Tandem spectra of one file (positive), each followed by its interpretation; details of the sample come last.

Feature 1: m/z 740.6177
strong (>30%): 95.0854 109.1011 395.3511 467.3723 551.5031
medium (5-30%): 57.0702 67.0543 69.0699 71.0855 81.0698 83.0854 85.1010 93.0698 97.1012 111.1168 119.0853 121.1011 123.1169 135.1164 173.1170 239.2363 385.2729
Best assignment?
Ion formula probably C47H82NO5+. It comes off at 1313 s. Collision energy 27.5.
Peak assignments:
  551.5031 C35H67O4+
  467.3723 C28H51O5+
  395.3511 C25H47O3+
  385.2729 C25H37O3+
  239.2363 C16H31O+
  173.1170 C9H17O3+
  135.1164 C10H15+
  123.1169 C9H15+
  121.1011 C9H13+
  119.0853 C9H11+
  111.1168 C8H15+
  109.1011 C8H13+
  97.1012 C7H13+
  95.0854 C7H11+
  93.0698 C7H9+
  85.1010 C6H13+
  83.0854 C6H11+
  81.0698 C6H9+
  71.0855 C5H11+
  69.0699 C5H9+
  67.0543 C5H7+
  57.0702 C4H9+

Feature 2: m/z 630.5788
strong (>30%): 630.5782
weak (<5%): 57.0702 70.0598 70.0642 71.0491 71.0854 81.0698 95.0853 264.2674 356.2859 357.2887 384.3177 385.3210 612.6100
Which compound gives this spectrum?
Tentatively the lipid Cer 39:1;O2 (C39H77NO3, [M+Na]+). This ion alone may not settle the call. It comes off at 1314 s. Collision energy 27.5.
Peak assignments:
  630.5782 C39H77NNaO3+ precursor
  264.2674 C18H34N+
  95.0853 C7H11+
  81.0698 C6H9+
  71.0854 C5H11+
  71.0491 C4H7O+
  70.0642 C4H8N+
  57.0702 C4H9+

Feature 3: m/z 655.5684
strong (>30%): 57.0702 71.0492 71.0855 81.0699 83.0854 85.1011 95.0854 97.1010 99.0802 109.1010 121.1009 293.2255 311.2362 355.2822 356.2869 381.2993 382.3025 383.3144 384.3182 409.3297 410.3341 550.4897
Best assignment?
Composition C39H76NO6+; not identified further. What was isolated is the M+1 isotope of that ion. It comes off at 1315 s. Collision energy 27.5.

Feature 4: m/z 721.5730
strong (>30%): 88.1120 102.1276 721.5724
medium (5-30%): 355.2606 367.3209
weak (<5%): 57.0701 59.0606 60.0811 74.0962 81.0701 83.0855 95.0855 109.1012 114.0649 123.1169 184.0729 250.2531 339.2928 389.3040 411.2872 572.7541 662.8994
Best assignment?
Composition C45H78NaO5+; not identified further. This ion alone may not settle the call. It comes off at 1315 s. Collision energy 27.5.

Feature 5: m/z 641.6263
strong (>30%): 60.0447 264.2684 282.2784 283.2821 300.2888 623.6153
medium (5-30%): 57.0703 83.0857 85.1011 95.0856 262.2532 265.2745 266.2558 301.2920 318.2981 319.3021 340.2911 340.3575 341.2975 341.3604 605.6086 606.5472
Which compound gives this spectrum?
Tentatively the lipid Cer 40:0;O3 (C40H81NO4, [M+H]+). What was isolated is the M+1 isotope of that ion. It comes off at 1315 s. Collision energy 27.5.

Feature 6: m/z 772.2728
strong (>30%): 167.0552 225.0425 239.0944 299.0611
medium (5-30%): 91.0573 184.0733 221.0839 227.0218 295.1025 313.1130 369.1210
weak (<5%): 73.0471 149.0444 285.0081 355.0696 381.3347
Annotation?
Reads as siloxane background ion. It comes off at 1316 s. Collision energy 27.5.

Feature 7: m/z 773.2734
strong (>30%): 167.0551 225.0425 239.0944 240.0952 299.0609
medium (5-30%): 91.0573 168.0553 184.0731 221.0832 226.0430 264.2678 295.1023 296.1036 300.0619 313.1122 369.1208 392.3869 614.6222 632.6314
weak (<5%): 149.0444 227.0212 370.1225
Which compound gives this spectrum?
Reads as siloxane background ion. It comes off at 1316 s. Collision energy 27.5.

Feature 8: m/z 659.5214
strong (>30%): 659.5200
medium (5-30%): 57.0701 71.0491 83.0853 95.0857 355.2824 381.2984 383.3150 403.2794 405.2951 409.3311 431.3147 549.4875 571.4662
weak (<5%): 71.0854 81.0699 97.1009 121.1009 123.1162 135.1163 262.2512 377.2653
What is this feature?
Ion formula probably C39H72NaO6+. It comes off at 1318 s. Collision energy 27.5.
Peak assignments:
  659.5200 C39H72NaO6+ precursor
  549.4875 C35H65O4+
  409.3311 C25H45O4+
  383.3150 C23H43O4+
  377.2653 C21H38NaO4+
  135.1163 C10H15+
  123.1162 C9H15+
  121.1009 C9H13+
  97.1009 C7H13+
  95.0857 C7H11+
  83.0853 C6H11+
  81.0699 C6H9+
  71.0854 C5H11+
  71.0491 C4H7O+
  57.0701 C4H9+

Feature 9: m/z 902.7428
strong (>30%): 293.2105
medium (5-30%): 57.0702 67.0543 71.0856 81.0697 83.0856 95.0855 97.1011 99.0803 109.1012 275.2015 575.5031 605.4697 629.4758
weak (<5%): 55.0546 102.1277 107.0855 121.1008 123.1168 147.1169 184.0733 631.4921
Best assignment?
Ion formula probably C55H100NO8+. It comes off at 1318 s. Collision energy 27.5.
Peak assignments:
  629.4758 C39H65O6+
  575.5031 C37H67O4+
  293.2105 C18H29O3+
  121.1008 C9H13+
  109.1012 C8H13+
  99.0803 C6H11O+
  97.1011 C7H13+
  95.0855 C7H11+
  83.0856 C6H11+
  81.0697 C6H9+
  71.0856 C5H11+
  67.0543 C5H7+
  57.0702 C4H9+

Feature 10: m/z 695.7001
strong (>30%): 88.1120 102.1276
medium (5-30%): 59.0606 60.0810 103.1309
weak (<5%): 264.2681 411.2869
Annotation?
Formula candidates: C44H91N2O3+, score 0.90. The first would be C44H90N2O3 as [M+H]+. If C44H91N2O3+: fragment formulas: 102.1276 C6H16N+, 88.1120 C5H14N+, 60.0810 C3H10N+, 59.0606 C2H7N2+. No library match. The spectrum may be mixed. It comes off at 1318 s. Collision energy 27.5.

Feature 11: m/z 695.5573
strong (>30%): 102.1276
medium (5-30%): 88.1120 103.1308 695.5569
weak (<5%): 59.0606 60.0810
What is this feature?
Composition C43H76NaO5+; not identified further. This ion alone may not settle the call. Some main peaks are unassigned, so the spectrum may be mixed. It comes off at 1319 s. Collision energy 27.5.

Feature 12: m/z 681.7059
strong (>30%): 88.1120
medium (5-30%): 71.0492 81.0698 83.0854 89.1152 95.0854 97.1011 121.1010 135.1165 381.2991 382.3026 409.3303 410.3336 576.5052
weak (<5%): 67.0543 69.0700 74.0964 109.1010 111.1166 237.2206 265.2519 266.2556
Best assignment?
Low-mass fragments fit 135.1165 C10H15+, 121.1010 C9H13+, 97.1011 C7H13+, 95.0854 C7H11+, 88.1120 C5H14N+, 83.0854 C6H11+, 81.0698 C6H9+, 71.0492 C4H7O+. No confident formula. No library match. The spectrum may be mixed. It comes off at 1320 s. Collision energy 27.5.

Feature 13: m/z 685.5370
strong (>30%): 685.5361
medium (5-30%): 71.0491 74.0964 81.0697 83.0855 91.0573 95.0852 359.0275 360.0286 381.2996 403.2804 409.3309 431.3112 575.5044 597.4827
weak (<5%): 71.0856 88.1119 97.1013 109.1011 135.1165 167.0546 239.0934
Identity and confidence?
Ion formula probably C41H74NaO6+. It comes off at 1320 s. Collision energy 27.5.
Peak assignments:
  685.5361 C41H74NaO6+ precursor
  597.4827 C37H66NaO4+ (C4H8O2 lost)
  575.5044 C37H67O4+
  431.3112 C25H44NaO4+
  409.3309 C25H45O4+
  403.2804 C23H40NaO4+
  381.2996 C23H41O4+
  167.0546 C5H11O6+
  135.1165 C10H15+
  109.1011 C8H13+
  97.1013 C7H13+
  95.0852 C7H11+
  83.0855 C6H11+
  81.0697 C6H9+
  71.0856 C5H11+
  71.0491 C4H7O+

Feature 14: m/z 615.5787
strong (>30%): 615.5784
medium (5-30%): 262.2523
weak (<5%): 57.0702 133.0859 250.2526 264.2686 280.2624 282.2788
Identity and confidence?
[M+Na]+ of C38H76N2O2; a weak lead is CCCCCCCCCCCCCCCCCC(=O)NCCNC(=O)CCCCCCCCCCCCCCCCC or something close to it. This ion alone may not settle the call. It comes off at 1320 s. Collision energy 27.5.
Peak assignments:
  615.5784 C38H76N2NaO2+ precursor
  280.2624 C18H34NO+
  264.2686 C18H34N+
  262.2523 C18H32N+
  250.2526 C17H32N+

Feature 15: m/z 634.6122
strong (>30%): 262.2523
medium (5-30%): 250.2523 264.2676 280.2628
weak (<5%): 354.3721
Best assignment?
Tentatively the lipid Cer 41:2;O2 (C41H79NO3, [M+H]+). It comes off at 1321 s. Collision energy 27.5.
Peak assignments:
  280.2628 C18H34NO+
  264.2676 C18H34N+
  262.2523 C18H32N+
  250.2523 C17H32N+

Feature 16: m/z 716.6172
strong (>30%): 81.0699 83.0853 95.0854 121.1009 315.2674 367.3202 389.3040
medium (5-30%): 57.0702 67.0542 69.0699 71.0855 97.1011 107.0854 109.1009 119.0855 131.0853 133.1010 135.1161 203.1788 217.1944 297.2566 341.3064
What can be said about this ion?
Ion C45H82NO5+, likely [M+NH4]+ of C45H78O5; structure open. It comes off at 1321 s. Collision energy 27.5.
Peak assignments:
  389.3040 C25H41O3+
  367.3202 C23H43O3+
  341.3064 C24H39N+•
  315.2674 C22H35O+
  297.2566 C22H33+
  217.1944 C16H25+
  203.1788 C15H23+
  135.1161 C10H15+
  133.1010 C10H13+
  131.0853 C10H11+
  121.1009 C9H13+
  119.0855 C9H11+
  109.1009 C8H13+
  107.0854 C8H11+
  97.1011 C7H13+
  95.0854 C7H11+
  83.0853 C6H11+
  81.0699 C6H9+
  71.0855 C5H11+
  69.0699 C5H9+
  67.0542 C5H7+
  57.0702 C4H9+

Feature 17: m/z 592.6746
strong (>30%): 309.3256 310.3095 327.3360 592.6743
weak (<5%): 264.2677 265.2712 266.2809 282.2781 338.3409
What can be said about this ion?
Ion formula probably C41H86N+. Some main peaks are unassigned, so the spectrum may be mixed. It comes off at 1321 s. Collision energy 27.5.

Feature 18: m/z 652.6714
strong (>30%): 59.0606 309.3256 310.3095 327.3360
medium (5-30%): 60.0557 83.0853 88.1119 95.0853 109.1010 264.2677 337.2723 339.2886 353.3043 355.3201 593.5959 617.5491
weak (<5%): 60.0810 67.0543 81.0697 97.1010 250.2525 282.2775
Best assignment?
Low-mass fragments fit 109.1010 C8H13+, 95.0853 C7H11+, 88.1119 C5H14N+, 83.0853 C6H11+, 59.0606 C2H7N2+. No confident formula. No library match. It comes off at 1322 s. Collision energy 27.5.

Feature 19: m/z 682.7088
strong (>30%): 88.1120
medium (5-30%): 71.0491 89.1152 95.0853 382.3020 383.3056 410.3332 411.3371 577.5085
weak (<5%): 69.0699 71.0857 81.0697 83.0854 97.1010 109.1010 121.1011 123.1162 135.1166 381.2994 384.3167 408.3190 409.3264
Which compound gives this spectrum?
Low-mass fragments fit 95.0853 C7H11+, 88.1120 C5H14N+, 71.0491 C4H7O+. No confident formula. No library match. The spectrum may be mixed. It comes off at 1322 s. Collision energy 27.5.

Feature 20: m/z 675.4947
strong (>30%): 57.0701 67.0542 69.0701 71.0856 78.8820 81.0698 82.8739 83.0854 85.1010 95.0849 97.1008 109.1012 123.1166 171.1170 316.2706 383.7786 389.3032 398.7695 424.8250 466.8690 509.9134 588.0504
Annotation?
Composition C39H72KO6+; not identified further. Class: Glycerolipids. This ion alone may not settle the call. It comes off at 1322 s. Collision energy 27.5.
Peak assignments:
  389.3032 C25H41O3+
  171.1170 C13H15+
  123.1166 C9H15+
  109.1012 C8H13+
  97.1008 C7H13+
  95.0849 C7H11+
  85.1010 C6H13+
  83.0854 C6H11+
  81.0698 C6H9+
  71.0856 C5H11+
  69.0701 C5H9+
  67.0542 C5H7+
  57.0701 C4H9+

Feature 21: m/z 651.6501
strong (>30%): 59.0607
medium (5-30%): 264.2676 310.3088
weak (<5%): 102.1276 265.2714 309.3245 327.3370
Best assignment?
Low-mass fragments fit 59.0607 C2H7N2+. Formula candidates: C40H83N4O2+, score 0.30. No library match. It comes off at 1323 s. Collision energy 27.5.

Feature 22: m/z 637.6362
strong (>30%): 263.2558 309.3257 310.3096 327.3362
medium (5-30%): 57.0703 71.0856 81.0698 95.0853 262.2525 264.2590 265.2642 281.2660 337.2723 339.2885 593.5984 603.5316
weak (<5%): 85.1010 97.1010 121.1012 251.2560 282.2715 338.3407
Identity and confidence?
Low-mass fragments fit 95.0853 C7H11+, 81.0698 C6H9+, 71.0856 C5H11+, 57.0703 C4H9+. No confident formula. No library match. It comes off at 1323 s. Collision energy 27.5.

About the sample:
Instrument: Thermo Q Exactive Orbitrap
Run details: method: positive mode; run type: pooled QC; sample source: Heart; chromatography: Reversed phase; Imtakt Cadenza CD-C18 (150 x 2.1mm, 3um); genotype: WT; material: Heart
Study: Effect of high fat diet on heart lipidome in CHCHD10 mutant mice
